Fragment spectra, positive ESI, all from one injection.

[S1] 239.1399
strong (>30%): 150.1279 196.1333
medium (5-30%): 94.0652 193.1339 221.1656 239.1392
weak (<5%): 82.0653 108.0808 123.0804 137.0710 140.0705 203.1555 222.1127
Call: Losses from the precursor: HNCO to 196.1333. Candidate ion formulas, none certain: C12H19N2O3+, score 0.89. If right, neutral C12H18N2O3, [M+H]+. Under C12H19N2O3+: peaks explained: 196.1333 C11H18NO2+, 193.1339 C11H17N2O+, 150.1279 C10H16N+, 94.0652 C6H8N+, 82.0653 C5H8N+. tR 7.6 min.

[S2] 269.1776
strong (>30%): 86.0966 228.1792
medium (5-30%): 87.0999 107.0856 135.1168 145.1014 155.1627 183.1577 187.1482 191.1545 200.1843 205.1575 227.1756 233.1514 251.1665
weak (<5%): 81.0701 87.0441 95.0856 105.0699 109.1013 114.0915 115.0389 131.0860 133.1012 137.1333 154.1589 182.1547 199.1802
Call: By mass alone: 135.1168 C10H15+, 107.0856 C8H11+, 86.0966 C5H12N+. Commonly read as 86.0966 (leucine or isoleucine immonium), though other structures fit. tR 7.3 min.

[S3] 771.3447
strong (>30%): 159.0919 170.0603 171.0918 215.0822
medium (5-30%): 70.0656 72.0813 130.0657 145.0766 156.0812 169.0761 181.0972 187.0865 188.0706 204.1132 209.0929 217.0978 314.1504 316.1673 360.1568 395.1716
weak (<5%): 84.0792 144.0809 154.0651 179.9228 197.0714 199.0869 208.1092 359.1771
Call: By mass alone: 171.0918 C11H11N2+, 159.0919 C10H11N2+, 156.0812 C11H10N+, 145.0766 C9H9N2+, 130.0657 C9H8N+, 72.0813 C4H10N+, 70.0656 C4H8N+. Commonly read as 159.0919 (tryptophan immonium), 70.0656 (proline immonium), though other structures fit. tR 7.1 min.

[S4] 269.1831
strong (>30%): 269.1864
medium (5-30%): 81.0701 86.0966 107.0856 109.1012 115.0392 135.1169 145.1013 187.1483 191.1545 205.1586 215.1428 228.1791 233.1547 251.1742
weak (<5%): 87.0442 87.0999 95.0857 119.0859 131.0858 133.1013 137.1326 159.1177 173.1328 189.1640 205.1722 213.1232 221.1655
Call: By mass alone: 87.0442 C4H7O2+, 86.0966 C5H12N+. Commonly read as 86.0966 (leucine or isoleucine immonium), though other structures fit. tR 7.2 min.

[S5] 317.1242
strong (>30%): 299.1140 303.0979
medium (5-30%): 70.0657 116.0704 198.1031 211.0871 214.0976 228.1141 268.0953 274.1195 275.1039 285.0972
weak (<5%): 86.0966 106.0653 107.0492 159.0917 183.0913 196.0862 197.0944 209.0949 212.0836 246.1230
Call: Likely formula C15H16N4O4 ([M+H]+, ion C15H17N4O4+). This scan alone may not settle the call. tR 6.3 min.
Assigned peaks: m/z 299.1140 C15H15N4O3+ (loss of H2O) | m/z 275.1039 C14H15N2O4+ (loss of CH2N2) | m/z 274.1195 C14H16N3O3+ (loss of HNCO) | m/z 228.1141 C13H14N3O+ (loss of C2H3NO3) | m/z 214.0976 C12H12N3O+ (loss of C3H5NO3) | m/z 211.0871 C13H11N2O+ (loss of C2H6N2O3) | m/z 198.1031 C12H12N3+ (loss of C3H5NO4) | m/z 116.0704 C5H10NO2+ | m/z 107.0492 C7H7O+ | m/z 106.0653 C7H8N+ | m/z 70.0657 C4H8N+

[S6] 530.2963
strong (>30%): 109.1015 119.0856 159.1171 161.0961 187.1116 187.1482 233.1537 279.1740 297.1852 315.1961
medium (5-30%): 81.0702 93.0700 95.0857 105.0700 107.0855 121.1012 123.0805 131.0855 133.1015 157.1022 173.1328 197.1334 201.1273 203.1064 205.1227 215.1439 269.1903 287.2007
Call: Best ion formula, uncertain: C26H44NO10+. tR 8.5 min.
Assigned peaks: m/z 287.2007 C19H27O2+ | m/z 279.1740 C20H23O+ | m/z 269.1903 C19H25O+ | m/z 233.1537 C15H21O2+ | m/z 215.1439 C15H19O+ | m/z 205.1227 C13H17O2+ | m/z 203.1064 C13H15O2+ | m/z 201.1273 C14H17O+ | m/z 197.1334 C15H17+ | m/z 187.1482 C14H19+ | m/z 187.1116 C13H15O+ | m/z 173.1328 C13H17+ | m/z 161.0961 C11H13O+ | m/z 159.1171 C12H15+ | m/z 157.1022 C12H13+ | m/z 133.1015 C10H13+ | m/z 131.0855 C10H11+ | m/z 123.0805 C8H11O+ | m/z 121.1012 C9H13+ | m/z 119.0856 C9H11+ | m/z 109.1015 C8H13+ | m/z 107.0855 C8H11+ | m/z 105.0700 C8H9+ | m/z 95.0857 C7H11+ | m/z 93.0700 C7H9+ | m/z 81.0702 C6H9+

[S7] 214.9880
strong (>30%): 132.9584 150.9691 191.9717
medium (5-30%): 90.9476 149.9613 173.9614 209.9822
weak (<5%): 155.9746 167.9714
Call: Reads as inorganic or metal-containing ion. tR 6.6 min.

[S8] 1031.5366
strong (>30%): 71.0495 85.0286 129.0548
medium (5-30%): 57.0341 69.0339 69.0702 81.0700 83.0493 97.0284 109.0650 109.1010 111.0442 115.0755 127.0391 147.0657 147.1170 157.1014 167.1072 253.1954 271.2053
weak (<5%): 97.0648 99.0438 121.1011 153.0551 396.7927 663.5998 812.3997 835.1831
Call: By mass alone: 167.1072 C10H15O2+, 157.1014 C12H13+, 147.1170 C11H15+, 147.0657 C6H11O4+, 129.0548 C6H9O3+, 127.0391 C6H7O3+, 115.0755 C6H11O2+, 111.0442 C6H7O2+, 109.1010 C8H13+, 109.0650 C7H9O+, 97.0284 C5H5O2+, 85.0286 C4H5O2+, 83.0493 C5H7O+, 81.0700 C6H9+, 71.0495 C4H7O+, 69.0702 C5H9+, 69.0339 C4H5O+, 57.0341 C3H5O+. tR 7.7 min.

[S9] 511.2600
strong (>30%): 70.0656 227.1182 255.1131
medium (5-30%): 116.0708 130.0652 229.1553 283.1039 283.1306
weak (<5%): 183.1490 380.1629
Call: By mass alone: 130.0652 C9H8N+, 116.0708 C5H10NO2+, 70.0656 C4H8N+. Commonly read as 70.0656 (proline immonium), though other structures fit. tR 8.5 min.

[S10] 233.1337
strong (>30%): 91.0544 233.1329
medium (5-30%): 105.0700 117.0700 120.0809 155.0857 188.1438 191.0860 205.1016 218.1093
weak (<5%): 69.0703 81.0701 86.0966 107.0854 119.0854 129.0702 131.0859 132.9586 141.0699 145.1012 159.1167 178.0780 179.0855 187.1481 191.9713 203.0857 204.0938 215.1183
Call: Losses from the precursor: C2H4 to 205.1016, C3H6 to 191.0860, C6H6 to 155.0857. By mass alone: 155.0857 C12H11+, 129.0702 C10H9+, 107.0854 C8H11+, 86.0966 C5H12N+. tR 7.7 min.

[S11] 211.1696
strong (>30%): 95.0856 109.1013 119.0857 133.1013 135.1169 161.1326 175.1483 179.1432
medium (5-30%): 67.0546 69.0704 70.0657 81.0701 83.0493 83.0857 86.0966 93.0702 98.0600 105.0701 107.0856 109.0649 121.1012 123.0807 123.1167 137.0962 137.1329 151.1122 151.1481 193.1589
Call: Losses from the precursor: H2O to 193.1589, CH4O to 179.1432, 2 H2O to 175.1483, C2H4O2 to 151.1481. By mass alone: 151.1481 C11H19+, 151.1122 C10H15O+, 137.1329 C10H17+, 137.0962 C9H13O+, 135.1169 C10H15+, 123.1167 C9H15+, 123.0807 C8H11O+, 121.1012 C9H13+, 109.1013 C8H13+, 109.0649 C7H9O+, 107.0856 C8H11+, 95.0856 C7H11+, 93.0702 C7H9+, 83.0857 C6H11+, 83.0493 C5H7O+, 81.0701 C6H9+, 69.0704 C5H9+, 67.0546 C5H7+. tR 8.0 min.

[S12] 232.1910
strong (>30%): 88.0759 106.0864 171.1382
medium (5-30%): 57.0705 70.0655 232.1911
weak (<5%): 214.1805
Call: [M+H]+ of C12H25NO3, probably N,N-bis(2-hydroxyethyl)octanamide, CCCCCCCC(=O)N(CCO)CCO. tR 8.1 min.
Chance of each structure for C12H25NO3 [M+H]+: N,N-bis(2-hydroxyethyl)octanamide, CCCCCCCC(=O)N(CCO)CCO, p=0.78 | something else, p=0.22
Assigned peaks: m/z 232.1911 precursor | m/z 214.1805 C12H24NO2+ (loss of H2O) | m/z 171.1382 C10H19O2+ (loss of C2H7NO) | m/z 106.0864 C4H12NO2+ (*N(CCO)CCO) | m/z 88.0759 C4H10NO+ (loss of C8H16O2) | m/z 70.0655 C4H8N+ (loss of C8H18O3) | m/z 57.0705 C4H9+ (*CCCC)

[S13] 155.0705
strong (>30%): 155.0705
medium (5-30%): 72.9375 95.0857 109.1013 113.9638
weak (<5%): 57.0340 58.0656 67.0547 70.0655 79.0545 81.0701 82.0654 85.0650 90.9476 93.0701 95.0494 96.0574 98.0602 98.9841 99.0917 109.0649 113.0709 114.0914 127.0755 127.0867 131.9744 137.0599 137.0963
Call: Losses from the precursor: CO to 127.0755. By mass alone: 127.0755 C7H11O2+, 109.0649 C7H9O+, 95.0857 C7H11+, 95.0494 C6H7O+, 85.0650 C5H9O+, 81.0701 C6H9+, 67.0547 C5H7+, 57.0340 C3H5O+. tR 6.8 min.

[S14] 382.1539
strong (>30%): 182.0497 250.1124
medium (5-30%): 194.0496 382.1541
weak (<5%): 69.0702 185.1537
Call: [M+H]+ of C16H23N5O4S, probably CSc1nc(NCC=C(C)C)c2ncn(C3OC(CO)C(O)C3O)c2n1. tR 7.0 min.
Chance of each structure for C16H23N5O4S [M+H]+: CSc1nc(NCC=C(C)C)c2ncn(C3OC(CO)C(O)C3O)c2n1, p=0.74 | something else, p=0.26
Assigned peaks: m/z 382.1541 precursor | m/z 250.1124 C11H16N5S+ (*n1cnc2c(NCC=C(C)C)nc(SC)nc21) | m/z 194.0496 C7H8N5S+ (loss of C9H16O4) | m/z 182.0497 C6H8N5S+

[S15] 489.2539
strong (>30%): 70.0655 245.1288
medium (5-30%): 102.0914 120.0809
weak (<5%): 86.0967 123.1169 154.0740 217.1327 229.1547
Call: Possibly a dimer of the ion at 245.1288. Candidate ion formulas, none certain: C33H33N2O2+, score 0.67; C25H37N4O4S+, score 0.10. If right, neutral C33H32N2O2, [M+H]+. Under C33H33N2O2+: main product ions: 245.1288 C14H17N2O2+, 120.0809 C8H10N+, 102.0914 C5H12NO+, 70.0655 C4H8N+. tR 6.2 min.

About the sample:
Organism: Bacteroides thetaiotaomicron
Acquired on: Q Exactive
Medium: PSB
Extract: C18 SPE, methanol-water (1:1)
Method: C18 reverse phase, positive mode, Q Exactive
Treatment: Fries extract
Strain: VPI-5482
Time: 72 h
Title: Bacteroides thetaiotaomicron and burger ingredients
